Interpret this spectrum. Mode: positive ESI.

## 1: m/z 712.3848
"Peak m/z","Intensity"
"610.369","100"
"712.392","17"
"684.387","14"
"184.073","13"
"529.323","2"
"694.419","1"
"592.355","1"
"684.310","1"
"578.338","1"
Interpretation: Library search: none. Candidate ion formulas, none certain: C43H54NO8+ 0.09. It comes off at 1.2 min.

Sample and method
Organism: Rattus norvegicus
Preparation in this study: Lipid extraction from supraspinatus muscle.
Health: rotator cuff tear
Time: 0 days after surgery
Setting: left shoulder
Material: supraspinatus muscle
Study: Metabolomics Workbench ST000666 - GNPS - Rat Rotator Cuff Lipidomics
